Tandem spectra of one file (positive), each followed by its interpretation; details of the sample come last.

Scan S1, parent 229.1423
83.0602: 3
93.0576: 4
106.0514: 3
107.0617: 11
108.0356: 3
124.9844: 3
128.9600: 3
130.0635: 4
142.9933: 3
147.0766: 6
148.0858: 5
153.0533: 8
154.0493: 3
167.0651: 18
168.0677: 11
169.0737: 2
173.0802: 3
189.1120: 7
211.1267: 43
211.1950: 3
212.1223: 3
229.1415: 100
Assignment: By mass alone: 83.0602 C4H7N2+. Eluted at 6.8 min.

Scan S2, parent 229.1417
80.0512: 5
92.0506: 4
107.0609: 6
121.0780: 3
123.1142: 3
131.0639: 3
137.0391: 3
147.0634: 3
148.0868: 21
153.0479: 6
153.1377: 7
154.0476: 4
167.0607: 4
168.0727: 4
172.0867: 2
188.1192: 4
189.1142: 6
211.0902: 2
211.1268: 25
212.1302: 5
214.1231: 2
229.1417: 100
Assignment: By mass alone: 148.0868 C8H10N3+, 107.0609 C6H7N2+, 92.0506 C6H6N+. Eluted at 7.5 min.

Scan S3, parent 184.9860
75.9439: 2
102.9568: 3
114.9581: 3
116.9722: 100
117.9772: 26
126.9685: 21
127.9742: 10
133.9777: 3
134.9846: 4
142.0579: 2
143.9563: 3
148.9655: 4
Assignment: Reads as inorganic or metal-containing ion. Confidence 0.80. Eluted at 7.3 min.

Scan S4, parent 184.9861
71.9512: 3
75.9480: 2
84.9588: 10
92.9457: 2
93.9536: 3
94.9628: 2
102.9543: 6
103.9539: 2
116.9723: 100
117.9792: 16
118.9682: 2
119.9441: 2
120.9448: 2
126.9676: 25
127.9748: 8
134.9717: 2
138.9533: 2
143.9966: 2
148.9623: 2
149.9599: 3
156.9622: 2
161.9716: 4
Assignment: Reads as inorganic or metal-containing ion. Confidence 0.80. Eluted at 7.9 min.

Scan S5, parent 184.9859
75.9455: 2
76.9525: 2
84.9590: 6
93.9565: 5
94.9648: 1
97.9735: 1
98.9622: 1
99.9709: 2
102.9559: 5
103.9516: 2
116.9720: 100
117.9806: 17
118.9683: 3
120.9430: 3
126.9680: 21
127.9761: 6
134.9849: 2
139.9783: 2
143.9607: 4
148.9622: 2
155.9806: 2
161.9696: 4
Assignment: Reads as inorganic or metal-containing ion. Confidence 0.80. Eluted at 7.9 min.

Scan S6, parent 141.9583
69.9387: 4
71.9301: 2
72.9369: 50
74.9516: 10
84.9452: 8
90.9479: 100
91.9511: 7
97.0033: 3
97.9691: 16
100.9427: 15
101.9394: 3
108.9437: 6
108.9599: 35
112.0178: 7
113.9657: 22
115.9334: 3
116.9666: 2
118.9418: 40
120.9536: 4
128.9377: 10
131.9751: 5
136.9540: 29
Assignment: Reads as inorganic or metal-containing ion. Confidence 0.80. Eluted at 8.0 min.

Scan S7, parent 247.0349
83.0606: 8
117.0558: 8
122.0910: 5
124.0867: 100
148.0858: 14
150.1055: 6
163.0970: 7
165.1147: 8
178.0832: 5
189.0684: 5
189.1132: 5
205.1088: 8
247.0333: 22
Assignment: Unknown. Eluted at 6.8 min.

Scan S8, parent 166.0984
83.0586: 12
84.0446: 3
107.0508: 5
108.0432: 3
109.0813: 3
111.0827: 2
115.0268: 2
122.0697: 2
123.0856: 4
124.0872: 100 <C6H10N3+ (C2H2O lost)>
125.0867: 4
149.0748: 3
151.1170: 2
Assignment: Ion C8H12N3O+, likely [M+H]+ of C8H11N3O; structure open. A better scan would help confirm this. Confidence 0.84. Eluted at 6.9 min.
Chance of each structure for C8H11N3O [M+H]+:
- N-(2,5-dimethylpyrimidin-4-yl)acetamide, CC(=O)Nc1nc(C)ncc1C (in silico) (8%)
- CC(=O)Nc1cnc(C)nc1C (in silico) (4%)
- CC(=O)Nc1nc(C)cnc1C (in silico) (3%)
- other (85%)

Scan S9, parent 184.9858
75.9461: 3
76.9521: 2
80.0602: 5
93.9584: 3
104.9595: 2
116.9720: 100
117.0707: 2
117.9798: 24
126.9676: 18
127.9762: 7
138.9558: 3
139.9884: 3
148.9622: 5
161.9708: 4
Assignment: Reads as inorganic or metal-containing ion. Confidence 0.80. Eluted at 7.0 min.

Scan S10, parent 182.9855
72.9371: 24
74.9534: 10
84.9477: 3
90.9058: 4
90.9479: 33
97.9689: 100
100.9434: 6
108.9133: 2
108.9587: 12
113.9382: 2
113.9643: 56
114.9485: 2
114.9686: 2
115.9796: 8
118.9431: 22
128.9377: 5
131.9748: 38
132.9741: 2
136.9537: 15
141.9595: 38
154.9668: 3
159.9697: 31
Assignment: Reads as inorganic or metal-containing ion. Confidence 0.80. Eluted at 8.0 min.

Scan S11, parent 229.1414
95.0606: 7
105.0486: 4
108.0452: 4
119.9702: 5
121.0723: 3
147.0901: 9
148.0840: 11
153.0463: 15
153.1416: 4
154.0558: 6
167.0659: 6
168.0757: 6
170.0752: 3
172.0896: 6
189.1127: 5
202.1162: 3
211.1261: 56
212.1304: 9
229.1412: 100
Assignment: By mass alone: 95.0606 C5H7N2+. Eluted at 7.2 min.

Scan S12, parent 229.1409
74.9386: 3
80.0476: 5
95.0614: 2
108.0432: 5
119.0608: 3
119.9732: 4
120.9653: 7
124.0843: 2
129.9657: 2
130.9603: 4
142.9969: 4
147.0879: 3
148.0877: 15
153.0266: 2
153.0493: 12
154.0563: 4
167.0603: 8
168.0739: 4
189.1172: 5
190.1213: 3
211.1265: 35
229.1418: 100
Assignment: By mass alone: 119.0608 C7H7N2+. Eluted at 7.1 min.

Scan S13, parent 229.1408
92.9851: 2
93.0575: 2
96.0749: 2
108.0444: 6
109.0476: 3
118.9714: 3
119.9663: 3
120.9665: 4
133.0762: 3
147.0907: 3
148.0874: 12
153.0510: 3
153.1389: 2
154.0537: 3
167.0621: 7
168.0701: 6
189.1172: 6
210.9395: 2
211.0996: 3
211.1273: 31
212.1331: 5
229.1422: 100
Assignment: By mass alone: 153.1389 C9H17N2+, 133.0762 C8H9N2+. Eluted at 7.4 min.

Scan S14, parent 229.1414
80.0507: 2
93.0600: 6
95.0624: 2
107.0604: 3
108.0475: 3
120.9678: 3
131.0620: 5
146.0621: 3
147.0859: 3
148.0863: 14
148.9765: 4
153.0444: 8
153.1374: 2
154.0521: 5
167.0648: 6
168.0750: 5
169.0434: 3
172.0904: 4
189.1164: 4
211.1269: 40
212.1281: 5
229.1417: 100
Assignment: By mass alone: 107.0604 C6H7N2+. Eluted at 7.3 min.

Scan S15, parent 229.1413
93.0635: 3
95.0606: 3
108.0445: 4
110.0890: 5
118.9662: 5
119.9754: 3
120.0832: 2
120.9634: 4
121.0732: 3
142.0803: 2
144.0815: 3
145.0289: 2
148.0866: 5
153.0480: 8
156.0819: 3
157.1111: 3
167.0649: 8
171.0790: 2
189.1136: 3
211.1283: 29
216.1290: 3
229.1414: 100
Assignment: By mass alone: 148.0866 C8H10N3+, 95.0606 C5H7N2+. Eluted at 7.5 min.

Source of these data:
Mass spectrometer: maXis
Material: pesticide standard mix 1
Run type: standard
Method: LC-MS/MS, qTOF maXis II HD
Study: Pesticide standards on the qTOF Maxis II HD in positive and negative ionisation mode. Collected for the EU project 3D-Plant2Cells
MassIVE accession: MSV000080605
